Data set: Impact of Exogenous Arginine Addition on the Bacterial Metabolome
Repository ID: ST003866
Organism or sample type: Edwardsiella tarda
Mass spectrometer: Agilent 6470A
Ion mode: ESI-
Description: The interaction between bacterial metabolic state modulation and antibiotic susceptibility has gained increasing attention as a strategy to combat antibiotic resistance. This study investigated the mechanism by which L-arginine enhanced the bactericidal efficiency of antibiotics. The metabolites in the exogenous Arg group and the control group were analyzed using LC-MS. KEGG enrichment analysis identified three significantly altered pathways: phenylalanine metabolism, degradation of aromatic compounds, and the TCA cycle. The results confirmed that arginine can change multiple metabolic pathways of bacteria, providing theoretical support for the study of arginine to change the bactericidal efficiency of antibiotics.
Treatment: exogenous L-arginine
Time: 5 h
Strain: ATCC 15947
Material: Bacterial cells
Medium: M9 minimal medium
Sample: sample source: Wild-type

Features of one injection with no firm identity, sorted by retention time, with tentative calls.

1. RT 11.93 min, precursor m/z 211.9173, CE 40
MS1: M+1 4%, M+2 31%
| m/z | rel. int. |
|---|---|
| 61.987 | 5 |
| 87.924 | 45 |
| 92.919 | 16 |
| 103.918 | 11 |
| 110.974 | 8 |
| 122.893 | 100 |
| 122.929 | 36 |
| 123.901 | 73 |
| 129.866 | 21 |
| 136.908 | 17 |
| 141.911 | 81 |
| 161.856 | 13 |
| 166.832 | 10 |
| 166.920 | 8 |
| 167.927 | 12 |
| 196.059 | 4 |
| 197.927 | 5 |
Reads as inorganic or metal-containing ion.

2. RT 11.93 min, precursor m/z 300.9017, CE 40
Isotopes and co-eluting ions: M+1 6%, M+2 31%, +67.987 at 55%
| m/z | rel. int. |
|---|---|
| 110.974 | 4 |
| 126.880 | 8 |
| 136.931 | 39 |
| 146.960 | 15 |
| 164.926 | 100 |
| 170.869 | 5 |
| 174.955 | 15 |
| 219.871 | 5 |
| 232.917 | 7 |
Reads as inorganic or metal-containing ion.

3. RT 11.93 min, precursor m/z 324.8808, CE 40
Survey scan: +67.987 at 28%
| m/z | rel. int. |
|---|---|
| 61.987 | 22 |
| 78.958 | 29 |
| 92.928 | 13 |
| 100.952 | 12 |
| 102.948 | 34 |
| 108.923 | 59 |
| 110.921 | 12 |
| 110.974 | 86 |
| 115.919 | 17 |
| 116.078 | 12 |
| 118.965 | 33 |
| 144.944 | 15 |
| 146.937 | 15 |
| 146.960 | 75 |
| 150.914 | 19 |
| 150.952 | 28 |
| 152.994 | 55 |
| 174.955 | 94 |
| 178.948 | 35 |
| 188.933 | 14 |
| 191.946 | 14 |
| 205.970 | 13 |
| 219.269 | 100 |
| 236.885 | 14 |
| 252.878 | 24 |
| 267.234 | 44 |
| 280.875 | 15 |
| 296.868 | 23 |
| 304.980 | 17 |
Reads as inorganic or metal-containing ion.

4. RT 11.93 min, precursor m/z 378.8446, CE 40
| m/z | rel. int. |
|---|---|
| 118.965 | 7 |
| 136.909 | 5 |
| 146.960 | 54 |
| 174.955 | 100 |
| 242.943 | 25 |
Reads as inorganic or metal-containing ion. The spectrum may be mixed.

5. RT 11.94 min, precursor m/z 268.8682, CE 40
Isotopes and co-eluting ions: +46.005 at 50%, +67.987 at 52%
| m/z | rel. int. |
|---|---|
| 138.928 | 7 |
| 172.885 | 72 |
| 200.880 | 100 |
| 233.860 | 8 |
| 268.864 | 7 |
Reads as inorganic or metal-containing ion.

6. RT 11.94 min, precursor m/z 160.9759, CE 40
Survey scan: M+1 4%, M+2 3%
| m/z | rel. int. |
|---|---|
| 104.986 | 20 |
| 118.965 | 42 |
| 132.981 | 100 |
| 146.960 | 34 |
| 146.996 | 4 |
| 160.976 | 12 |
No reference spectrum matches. Tentative formulas, best first: C4H2ClN2O3- (score 0.20, explains 74%). Losses from the precursor: CO to 132.981, C2H2O to 118.965.

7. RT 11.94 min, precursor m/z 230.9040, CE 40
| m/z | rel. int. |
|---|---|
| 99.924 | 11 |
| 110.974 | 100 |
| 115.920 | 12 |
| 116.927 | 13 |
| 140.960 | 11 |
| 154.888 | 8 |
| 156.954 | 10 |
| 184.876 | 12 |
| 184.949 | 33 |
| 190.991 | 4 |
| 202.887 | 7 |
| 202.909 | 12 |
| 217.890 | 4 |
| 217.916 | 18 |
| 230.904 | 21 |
Reads as inorganic or metal-containing ion. The spectrum may be mixed.

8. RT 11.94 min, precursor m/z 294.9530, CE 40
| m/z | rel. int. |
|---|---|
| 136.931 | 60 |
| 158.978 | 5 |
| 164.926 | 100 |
Reads as inorganic or metal-containing ion. The spectrum may be mixed.
